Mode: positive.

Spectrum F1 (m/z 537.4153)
1) (279.228 | 365)
2) (293.251 | 639) = C19H33O2+
3) (389.342 | 1000) = C26H45O2+ loss of C6H12O4
4) (403.359 | 402) = C27H47O2+ loss of C5H10O4
5) (500.388 | 348)
6) (501.392 | 811) = C32H53O4+ loss of 2 H2O
7) (517.391 | 537)
8) (519.416 | 872)
9) (520.410 | 446)
10) (535.401 | 831)
ID: Tentative composition C32H57O6+. (p = 0.53). Eluted at 5.1 min.

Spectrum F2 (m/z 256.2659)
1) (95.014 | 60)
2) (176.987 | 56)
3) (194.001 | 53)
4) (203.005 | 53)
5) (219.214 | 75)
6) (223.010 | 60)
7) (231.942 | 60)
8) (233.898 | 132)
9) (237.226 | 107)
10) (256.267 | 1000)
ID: Tentative composition C16H34NO+. This scan alone may not settle the call. Eluted at 5.2 min.

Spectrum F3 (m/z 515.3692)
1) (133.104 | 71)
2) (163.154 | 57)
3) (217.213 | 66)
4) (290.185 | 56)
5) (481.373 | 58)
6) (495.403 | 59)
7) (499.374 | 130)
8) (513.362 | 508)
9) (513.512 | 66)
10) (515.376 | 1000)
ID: Tentative composition C30H52NaO5+. Another ion of the same compound would help confirm this. Eluted at 5.2 min.

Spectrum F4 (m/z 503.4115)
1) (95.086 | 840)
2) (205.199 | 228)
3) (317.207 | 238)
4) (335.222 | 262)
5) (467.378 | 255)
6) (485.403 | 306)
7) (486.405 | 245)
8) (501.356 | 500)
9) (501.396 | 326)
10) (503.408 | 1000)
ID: Composition C32H55O4+; not identified further. This scan alone may not settle the call. Eluted at 5.2 min.

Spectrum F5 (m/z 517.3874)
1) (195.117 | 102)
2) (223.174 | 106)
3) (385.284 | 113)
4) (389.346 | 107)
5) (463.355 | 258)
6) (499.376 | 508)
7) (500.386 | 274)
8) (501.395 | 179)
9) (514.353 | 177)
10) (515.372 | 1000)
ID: Tentative composition C32H53O5+. This scan alone may not settle the call. Eluted at 5.2 min.

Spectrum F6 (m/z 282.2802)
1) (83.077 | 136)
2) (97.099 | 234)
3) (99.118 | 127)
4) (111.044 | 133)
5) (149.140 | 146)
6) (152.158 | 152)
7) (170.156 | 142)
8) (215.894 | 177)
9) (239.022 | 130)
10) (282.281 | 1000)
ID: Tentative composition C18H36NO+. This scan alone may not settle the call. Some main peaks are unassigned, so the spectrum may be mixed. Eluted at 5.2 min.

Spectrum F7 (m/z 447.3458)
1) (401.345 | 381) = C27H45O2+ loss of CH2O2
2) (402.346 | 209)
3) (411.328 | 807) = C28H43O2+ loss of 2 H2O
4) (412.325 | 201)
5) (413.344 | 231)
6) (427.321 | 236)
7) (429.341 | 335) = C28H45O3+ loss of H2O
8) (431.361 | 166)
9) (445.326 | 225)
10) (447.348 | 1000) = precursor
ID: Tentative composition C28H47O4+. (p = 0.87). Eluted at 5.3 min.

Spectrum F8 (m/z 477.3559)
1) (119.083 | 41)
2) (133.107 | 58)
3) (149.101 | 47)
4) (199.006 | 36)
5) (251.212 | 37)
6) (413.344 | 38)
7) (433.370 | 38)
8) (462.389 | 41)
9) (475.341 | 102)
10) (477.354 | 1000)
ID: Tentative composition C29H49O5+. This scan alone may not settle the call. Eluted at 5.3 min.

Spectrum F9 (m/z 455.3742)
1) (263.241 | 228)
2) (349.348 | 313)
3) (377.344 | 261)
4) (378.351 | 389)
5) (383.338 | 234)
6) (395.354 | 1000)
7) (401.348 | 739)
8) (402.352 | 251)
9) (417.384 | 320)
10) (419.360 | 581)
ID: Composition C27H51O5+; not identified further. This scan alone may not settle the call. Eluted at 5.3 min.

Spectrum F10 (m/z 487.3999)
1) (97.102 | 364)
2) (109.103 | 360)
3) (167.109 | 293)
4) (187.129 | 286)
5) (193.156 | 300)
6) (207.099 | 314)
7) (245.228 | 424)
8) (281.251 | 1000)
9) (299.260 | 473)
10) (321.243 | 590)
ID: Composition C28H55O6+; not identified further. This scan alone may not settle the call. Some main peaks are unassigned, so the spectrum may be mixed. Eluted at 5.3 min.

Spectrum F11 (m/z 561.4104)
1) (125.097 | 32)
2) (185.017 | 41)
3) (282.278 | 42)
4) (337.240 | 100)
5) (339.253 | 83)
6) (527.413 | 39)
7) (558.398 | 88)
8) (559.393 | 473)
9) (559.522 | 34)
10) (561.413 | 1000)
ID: Tentative composition C32H58NaO6+. This scan alone may not settle the call. Eluted at 5.3 min.

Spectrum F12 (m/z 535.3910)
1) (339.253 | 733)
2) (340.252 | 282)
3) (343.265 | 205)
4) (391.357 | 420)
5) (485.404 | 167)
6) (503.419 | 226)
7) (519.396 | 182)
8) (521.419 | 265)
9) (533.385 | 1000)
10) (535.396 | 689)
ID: Unassigned. Eluted at 5.3 min.

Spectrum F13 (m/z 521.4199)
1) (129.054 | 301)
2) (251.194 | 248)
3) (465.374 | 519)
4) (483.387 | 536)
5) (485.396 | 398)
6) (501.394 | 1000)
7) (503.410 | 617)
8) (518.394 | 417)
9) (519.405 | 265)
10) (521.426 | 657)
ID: Tentative composition C32H57O5+. This scan alone may not settle the call. Eluted at 5.4 min.

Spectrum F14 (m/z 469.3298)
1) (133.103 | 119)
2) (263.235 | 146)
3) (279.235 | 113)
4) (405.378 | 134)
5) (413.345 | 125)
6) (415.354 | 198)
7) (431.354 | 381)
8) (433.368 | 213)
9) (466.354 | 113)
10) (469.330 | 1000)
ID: Tentative composition C28H46NaO4+. Another ion of the same compound would help confirm this. Eluted at 5.4 min.

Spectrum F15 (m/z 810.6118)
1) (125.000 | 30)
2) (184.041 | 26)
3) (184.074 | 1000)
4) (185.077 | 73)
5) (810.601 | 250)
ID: Likely formula C46H84NO8P ([M+H]+, ion C46H85NO8P+). This scan alone may not settle the call. (p = 0.83). Eluted at 5.4 min.

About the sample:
Species: Homo sapiens
MS platform: maXis
Preparation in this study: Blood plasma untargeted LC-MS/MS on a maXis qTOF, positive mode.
Clinical group: before antibiotics
Method: LC-MS/MS positive mode maXis
Treatment: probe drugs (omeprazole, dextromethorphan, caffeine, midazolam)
Time: 300 min after dosing
Material: blood plasma
Title: INN - Drug Metabolism Blood
MassIVE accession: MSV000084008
